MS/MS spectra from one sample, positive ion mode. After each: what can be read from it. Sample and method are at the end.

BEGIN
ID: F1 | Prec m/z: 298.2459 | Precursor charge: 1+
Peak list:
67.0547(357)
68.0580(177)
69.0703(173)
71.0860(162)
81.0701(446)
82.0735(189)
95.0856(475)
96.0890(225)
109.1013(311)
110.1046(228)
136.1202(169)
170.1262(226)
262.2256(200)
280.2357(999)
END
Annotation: The ion is C18H33O3+. What was isolated is the M+1 isotope of that ion. Elutes at 11.3 min.

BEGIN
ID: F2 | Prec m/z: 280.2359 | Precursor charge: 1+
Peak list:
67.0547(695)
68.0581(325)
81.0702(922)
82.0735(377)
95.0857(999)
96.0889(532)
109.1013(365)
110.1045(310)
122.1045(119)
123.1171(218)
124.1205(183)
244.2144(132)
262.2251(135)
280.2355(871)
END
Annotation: The ion is C18H31O2+. Likely class: Fatty Acyls. What was isolated is the M+1 isotope of that ion. Elutes at 11.2 min.

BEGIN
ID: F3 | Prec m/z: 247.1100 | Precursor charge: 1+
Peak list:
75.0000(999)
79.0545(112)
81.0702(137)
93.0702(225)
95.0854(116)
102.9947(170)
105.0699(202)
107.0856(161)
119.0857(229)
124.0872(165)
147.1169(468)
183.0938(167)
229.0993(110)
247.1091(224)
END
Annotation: Main product ions: 147.1169 C11H15+, 119.0857 C9H11+, 105.0699 C8H9+, 102.9947 C4H4ClO+, 93.0702 C7H9+, 75.0000 C3H4Cl+. Best ion formula, uncertain: C12H20ClO3+. Elutes at 10.6 min.

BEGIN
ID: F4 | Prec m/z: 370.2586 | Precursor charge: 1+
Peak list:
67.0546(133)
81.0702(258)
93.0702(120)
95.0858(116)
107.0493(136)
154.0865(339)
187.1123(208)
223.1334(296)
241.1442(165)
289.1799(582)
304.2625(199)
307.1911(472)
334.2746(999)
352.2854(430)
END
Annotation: The ion is C20H36NO5+. Likely class: Fatty Acyls. A better scan would help confirm this. Elutes at 9.2 min.

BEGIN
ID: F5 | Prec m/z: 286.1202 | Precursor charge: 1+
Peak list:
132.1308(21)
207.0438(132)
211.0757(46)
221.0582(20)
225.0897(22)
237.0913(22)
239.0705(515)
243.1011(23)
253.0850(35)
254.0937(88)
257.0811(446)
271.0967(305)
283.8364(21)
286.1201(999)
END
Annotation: Tentative formulas, best first: C13H21NO4P+ (67% of fragment height). The first would be C13H20NO4P as [M+H]+. Mass differences fit CH4O to 254.0937. Elutes at 10.9 min.

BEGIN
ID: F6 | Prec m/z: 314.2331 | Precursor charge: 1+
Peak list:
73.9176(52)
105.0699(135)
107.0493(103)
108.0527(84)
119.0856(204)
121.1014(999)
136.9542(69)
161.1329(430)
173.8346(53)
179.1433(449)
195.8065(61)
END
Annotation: Fragments: 179.1433 C12H19O+, 161.1329 C12H17+, 121.1014 C9H13+. C17H32NO4+; most likely C17H28O4 as [M+NH4]+. No structure assigned. Elutes at 9.4 min.

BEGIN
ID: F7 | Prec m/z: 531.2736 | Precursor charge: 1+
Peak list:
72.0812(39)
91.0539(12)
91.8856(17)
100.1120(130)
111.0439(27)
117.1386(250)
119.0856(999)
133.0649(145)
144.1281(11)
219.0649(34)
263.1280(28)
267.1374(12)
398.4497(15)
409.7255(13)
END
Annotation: Tentative formulas, best first: C25H43N2O8S+ (88% of fragment height). If C25H43N2O8S+: main product ions: 133.0649 C9H9O+, 119.0856 C9H11+, 117.1386 C6H17N2+. Elutes at 10.4 min.

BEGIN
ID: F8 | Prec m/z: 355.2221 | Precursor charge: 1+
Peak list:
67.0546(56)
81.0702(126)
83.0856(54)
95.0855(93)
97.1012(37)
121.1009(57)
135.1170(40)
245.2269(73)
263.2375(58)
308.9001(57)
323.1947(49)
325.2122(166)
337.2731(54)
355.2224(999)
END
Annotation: Mass differences fit CH2O to 325.2122. Small ions: 121.1009 C9H13+, 95.0855 C7H11+, 81.0702 C6H9+. Elutes at 11.6 min.

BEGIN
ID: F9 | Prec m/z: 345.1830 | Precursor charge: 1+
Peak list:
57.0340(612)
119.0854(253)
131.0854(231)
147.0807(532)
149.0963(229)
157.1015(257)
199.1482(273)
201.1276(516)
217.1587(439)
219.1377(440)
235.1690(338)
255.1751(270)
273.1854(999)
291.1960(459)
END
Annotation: Best ion formula, uncertain: C18H30ClO4+. Another ion of the same compound would help confirm this. Elutes at 10.2 min.

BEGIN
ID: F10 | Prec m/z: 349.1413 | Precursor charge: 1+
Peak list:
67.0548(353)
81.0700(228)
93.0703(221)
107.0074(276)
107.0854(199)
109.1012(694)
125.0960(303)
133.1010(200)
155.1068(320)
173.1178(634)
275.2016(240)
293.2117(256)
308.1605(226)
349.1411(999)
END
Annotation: C20H22NaO4+; most likely C20H22O4 as [M+Na]+. No structure assigned. Another ion of the same compound would help confirm this. Elutes at 10.9 min.

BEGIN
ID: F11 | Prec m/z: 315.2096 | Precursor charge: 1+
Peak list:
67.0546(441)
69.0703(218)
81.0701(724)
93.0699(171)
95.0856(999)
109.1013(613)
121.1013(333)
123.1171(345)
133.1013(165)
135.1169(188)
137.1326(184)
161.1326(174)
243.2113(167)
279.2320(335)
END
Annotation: Mass differences fit HCl to 279.2320. Small ions: 109.1013 C8H13+, 95.0856 C7H11+, 81.0701 C6H9+. Elutes at 10.0 min.

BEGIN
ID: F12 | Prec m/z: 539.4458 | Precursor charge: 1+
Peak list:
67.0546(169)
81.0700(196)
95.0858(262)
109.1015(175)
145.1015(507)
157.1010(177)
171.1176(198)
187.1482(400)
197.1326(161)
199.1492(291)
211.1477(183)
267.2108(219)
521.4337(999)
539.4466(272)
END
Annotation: Fragments: 267.2108 C20H27+, 199.1492 C15H19+, 187.1482 C14H19+, 171.1176 C13H15+, 145.1015 C11H13+, 95.0858 C7H11+. Best ion formula, uncertain: C36H59O3+. Elutes at 11.1 min.

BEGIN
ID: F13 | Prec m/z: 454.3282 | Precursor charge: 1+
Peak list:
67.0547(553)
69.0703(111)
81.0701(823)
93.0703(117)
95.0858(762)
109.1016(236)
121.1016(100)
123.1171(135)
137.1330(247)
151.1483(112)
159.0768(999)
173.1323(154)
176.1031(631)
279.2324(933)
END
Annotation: Fragment formulas: 279.2324 C18H31O2+, 159.0768 C6H11N2O3+, 95.0858 C7H11+, 81.0701 C6H9+. Best ion formula, uncertain: C24H44N3O5+. Elutes at 9.0 min.

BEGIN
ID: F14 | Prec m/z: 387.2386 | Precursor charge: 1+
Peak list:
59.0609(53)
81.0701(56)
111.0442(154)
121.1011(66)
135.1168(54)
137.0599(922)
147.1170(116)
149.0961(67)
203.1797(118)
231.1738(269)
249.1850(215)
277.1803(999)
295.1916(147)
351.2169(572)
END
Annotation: C20H35O7+; most likely C20H34O7 as [M+H]+. No structure assigned. Elutes at 8.8 min.
Candidates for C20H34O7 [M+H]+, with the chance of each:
  15% CC1=C(C)C(O)(CCCCCCCCCCC(=O)OCC(O)CO)OC1=O (in silico)
  85% not listed

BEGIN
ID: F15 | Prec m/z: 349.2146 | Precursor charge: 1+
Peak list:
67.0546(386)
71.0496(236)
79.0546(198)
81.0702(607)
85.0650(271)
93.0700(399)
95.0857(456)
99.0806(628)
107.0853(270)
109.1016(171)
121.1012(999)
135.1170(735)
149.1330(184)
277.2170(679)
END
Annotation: Small ions: 135.1170 C10H15+, 121.1012 C9H13+, 99.0806 C6H11O+. Elutes at 9.5 min.

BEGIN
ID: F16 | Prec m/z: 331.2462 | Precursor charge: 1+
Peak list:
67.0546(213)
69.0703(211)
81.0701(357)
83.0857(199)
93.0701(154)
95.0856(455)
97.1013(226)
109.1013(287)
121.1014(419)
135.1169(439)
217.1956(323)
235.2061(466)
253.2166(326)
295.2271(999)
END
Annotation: Small ions: 135.1169 C10H15+, 121.1014 C9H13+, 95.0856 C7H11+. Elutes at 10.3 min.

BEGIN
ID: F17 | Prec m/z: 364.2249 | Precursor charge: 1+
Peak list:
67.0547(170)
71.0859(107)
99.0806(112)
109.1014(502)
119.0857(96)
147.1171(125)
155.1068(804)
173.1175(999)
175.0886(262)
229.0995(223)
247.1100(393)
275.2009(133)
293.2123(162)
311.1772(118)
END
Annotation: C18H35ClNO4+; most likely C18H31ClO4 as [M+NH4]+. No structure assigned. Elutes at 10.6 min.

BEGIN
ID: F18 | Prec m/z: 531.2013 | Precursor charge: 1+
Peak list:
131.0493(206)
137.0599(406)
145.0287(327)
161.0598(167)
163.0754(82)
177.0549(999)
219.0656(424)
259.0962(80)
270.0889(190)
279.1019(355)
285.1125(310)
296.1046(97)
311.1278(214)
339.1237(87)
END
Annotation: Tentative formulas, best first: C31H31O8+ (96% of fragment height). If C31H31O8+: peaks explained: 219.0656 C12H11O4+, 177.0549 C10H9O3+, 137.0599 C8H9O2+. Elutes at 10.1 min.

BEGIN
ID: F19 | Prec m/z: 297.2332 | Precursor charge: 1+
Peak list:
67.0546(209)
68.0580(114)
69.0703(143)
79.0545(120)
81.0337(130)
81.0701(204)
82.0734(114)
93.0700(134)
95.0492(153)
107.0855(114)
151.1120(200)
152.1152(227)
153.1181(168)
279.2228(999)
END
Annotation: Mass differences fit H2O to 279.2228. Small ions: 95.0492 C6H7O+, 81.0701 C6H9+, 67.0546 C5H7+. Elutes at 11.2 min.

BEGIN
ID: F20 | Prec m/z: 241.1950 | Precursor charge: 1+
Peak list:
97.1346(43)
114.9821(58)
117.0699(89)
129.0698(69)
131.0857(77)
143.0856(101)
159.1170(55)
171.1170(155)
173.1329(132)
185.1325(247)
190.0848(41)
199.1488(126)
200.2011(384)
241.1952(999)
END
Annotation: Best ion formula, uncertain: C18H25+. Elutes at 11.3 min.

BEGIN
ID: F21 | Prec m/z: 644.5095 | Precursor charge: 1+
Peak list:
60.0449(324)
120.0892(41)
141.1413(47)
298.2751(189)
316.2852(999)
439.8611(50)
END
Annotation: Assigned ions: 316.2852 C18H38NO3+, 298.2751 C18H36NO2+, 60.0449 C2H6NO+. Best ion formula, uncertain: C36H70NO8+. Elutes at 8.9 min.

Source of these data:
MS platform: Q Exactive
Method: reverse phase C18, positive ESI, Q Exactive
Material: Pickles
Extract: methanol-water 1:1
Project: Burger ingredients common human diet
Keywords: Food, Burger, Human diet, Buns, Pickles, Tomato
